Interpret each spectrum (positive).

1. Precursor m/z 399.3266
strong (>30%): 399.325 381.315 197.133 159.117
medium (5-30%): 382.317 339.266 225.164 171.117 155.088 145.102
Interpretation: By mass alone: 145.102 C11H13+. tR 5.9 min.

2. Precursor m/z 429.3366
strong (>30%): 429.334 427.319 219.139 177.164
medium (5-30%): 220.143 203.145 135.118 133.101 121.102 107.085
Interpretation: By mass alone: 135.118 C10H15+, 133.101 C10H13+, 121.102 C9H13+. tR 6.0 min.

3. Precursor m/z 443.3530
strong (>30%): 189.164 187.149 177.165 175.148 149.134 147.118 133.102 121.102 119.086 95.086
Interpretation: Likely formula C29H46O3 ([M+H]+, ion C29H47O3+). Confidence 0.85. tR 6.0 min.
Peak formulas, by exact mass: 95.086 = C7H11+ | 119.086 = C9H11+ | 121.102 = C9H13+ | 133.102 = C10H13+ | 147.118 = C11H15+ | 149.134 = C11H17+ | 177.165 = C13H21+ | 187.149 = C14H19+

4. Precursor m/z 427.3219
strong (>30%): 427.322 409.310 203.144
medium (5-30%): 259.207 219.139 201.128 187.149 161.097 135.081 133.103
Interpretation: Likely formula C28H42O3 ([M+H]+, ion C28H43O3+). Confidence 0.71. tR 6.1 min.
Structure candidates for C28H42O3 [M+H]+, most likely first: 0.11 CC(C)C1=C2C3CCC4C(C)(CCC5C(C)C(O)CCC54C)C3CCC2(C=O)CC1=O | 0.89 something else
Peak formulas, by exact mass: 133.103 = C10H13+ | 135.081 = C9H11O+ | 161.097 = C11H13O+ | 187.149 = C14H19+ | 201.128 = C14H17O+ | 203.144 = C14H19O+ | 219.139 = C14H19O2+ | 259.207 = C18H27O+ (C10H16O2 lost) | 427.322 = precursor

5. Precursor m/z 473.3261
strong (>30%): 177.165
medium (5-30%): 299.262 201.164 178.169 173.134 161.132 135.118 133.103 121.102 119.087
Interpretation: Likely formula C29H44O5 ([M+H]+, ion C29H45O5+). Confidence 0.88. tR 6.2 min.
Peak formulas, by exact mass: 119.087 = C9H11+ | 121.102 = C9H13+ | 133.103 = C10H13+ | 135.118 = C10H15+ | 173.134 = C13H17+ | 177.165 = C13H21+ | 201.164 = C15H21+

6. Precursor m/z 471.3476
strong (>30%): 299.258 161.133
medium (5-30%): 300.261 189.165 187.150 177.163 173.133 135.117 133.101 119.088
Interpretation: The ion is C30H47O4+. A better scan would help confirm this. tR 6.3 min.

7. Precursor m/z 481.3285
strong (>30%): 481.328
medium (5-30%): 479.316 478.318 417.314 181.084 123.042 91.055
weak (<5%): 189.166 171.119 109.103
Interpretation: Tentative formulas, best first: C26H45N2O6+, score 0.26. Precursor loses CH2O2 + H2O to 417.314. By mass alone: 91.055 C7H7+. tR 6.4 min.

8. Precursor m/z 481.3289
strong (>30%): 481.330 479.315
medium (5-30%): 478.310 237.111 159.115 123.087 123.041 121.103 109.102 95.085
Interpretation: By mass alone: 109.102 C8H13+. tR 6.4 min.

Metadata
Sample origin: Diceros bicornis
Instrument: maXis
Preparation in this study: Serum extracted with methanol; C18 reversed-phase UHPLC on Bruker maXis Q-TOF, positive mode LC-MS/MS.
Material: serum
Extract: methanol
Dataset: SD Zoo - Rhino serum - 2020
Tags: Rhino, serum metabolome
